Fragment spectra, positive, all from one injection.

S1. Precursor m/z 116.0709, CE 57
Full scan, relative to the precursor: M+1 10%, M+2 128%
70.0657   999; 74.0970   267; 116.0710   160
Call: Mass differences fit CH2O2 to 70.0657. [M+H]+ of C5H9NO2, probably Proline, O=C(O)C1CCCN1. Retention 1.1 min.
Candidates for C5H9NO2 [M+H]+, with the chance of each: Proline, O=C(O)C1CCCN1 (79%); 2-(prop-1-enylamino)acetic acid, CC=CNCC(=O)O (3%); other (18%)

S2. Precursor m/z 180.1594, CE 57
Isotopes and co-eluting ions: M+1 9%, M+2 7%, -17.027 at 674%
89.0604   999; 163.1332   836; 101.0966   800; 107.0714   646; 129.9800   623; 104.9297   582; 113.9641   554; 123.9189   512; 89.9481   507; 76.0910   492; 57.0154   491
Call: Mass differences fit NH3 to 163.1332. Fragment formulas: 163.1332 C8H19O3+, 107.0714 C4H11O3+, 101.0966 C6H13O+, 89.0604 C4H9O2+. Best ion formula, uncertain: C8H22NO3+. Retention 1.4 min.

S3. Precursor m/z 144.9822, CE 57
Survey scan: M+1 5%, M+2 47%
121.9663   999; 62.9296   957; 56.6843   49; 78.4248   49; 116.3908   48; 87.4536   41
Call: Reads as inorganic or metal-containing ion. Retention 2.1 min.

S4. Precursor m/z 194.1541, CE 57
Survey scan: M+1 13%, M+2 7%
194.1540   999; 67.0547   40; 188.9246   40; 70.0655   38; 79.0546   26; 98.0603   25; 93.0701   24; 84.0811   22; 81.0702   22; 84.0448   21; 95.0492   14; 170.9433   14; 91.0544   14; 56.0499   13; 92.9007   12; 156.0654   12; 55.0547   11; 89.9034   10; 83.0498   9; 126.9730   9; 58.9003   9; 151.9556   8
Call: Main product ions: 98.0603 C5H8NO+, 93.0701 C7H9+, 84.0811 C5H10N+, 79.0546 C6H7+, 70.0655 C4H8N+, 67.0547 C5H7+. Likely formula C12H19NO ([M+H]+, ion C12H20NO+). Retention 2.3 min.
Candidates for C12H19NO [M+H]+, with the chance of each: 1-azatricyclo[7.3.1.05,13]tridecan-2-one, O=C1CCC2CCCC3CCCN1C32 (15%); 4-methyl-9-azatricyclo[7.3.0.03,5]dodecan-8-one, CC1C2CCC(=O)N3CCCC3CC12 (6%); C=CCC1CCCC(=O)N2CCCC12 (5%); other (74%)

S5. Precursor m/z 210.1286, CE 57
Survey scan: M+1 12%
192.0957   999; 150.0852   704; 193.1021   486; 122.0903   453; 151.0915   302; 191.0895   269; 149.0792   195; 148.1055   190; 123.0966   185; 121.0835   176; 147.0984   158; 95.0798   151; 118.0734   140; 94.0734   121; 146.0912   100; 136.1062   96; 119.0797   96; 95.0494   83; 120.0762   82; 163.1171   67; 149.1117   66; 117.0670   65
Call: Mass differences fit NH3 to 193.1021. Retention 2.3 min.

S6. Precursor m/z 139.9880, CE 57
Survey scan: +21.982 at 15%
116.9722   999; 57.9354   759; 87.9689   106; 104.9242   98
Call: Reads as inorganic or metal-containing ion. Retention 3.0 min.

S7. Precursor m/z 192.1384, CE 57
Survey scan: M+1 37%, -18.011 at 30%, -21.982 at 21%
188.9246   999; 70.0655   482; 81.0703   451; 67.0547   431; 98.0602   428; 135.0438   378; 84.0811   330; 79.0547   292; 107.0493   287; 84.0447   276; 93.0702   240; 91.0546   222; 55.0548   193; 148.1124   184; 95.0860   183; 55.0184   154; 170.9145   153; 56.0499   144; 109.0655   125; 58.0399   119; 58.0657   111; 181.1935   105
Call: Small ions: 107.0493 C7H7O+, 98.0602 C5H8NO+, 84.0811 C5H10N+, 84.0447 C4H6NO+, 81.0703 C6H9+, 79.0547 C6H7+, 70.0655 C4H8N+, 67.0547 C5H7+. Retention 3.0 min.

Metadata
Instrument: Thermo Q Exactive HF hybrid Orbitrap
Run type: blank
Title: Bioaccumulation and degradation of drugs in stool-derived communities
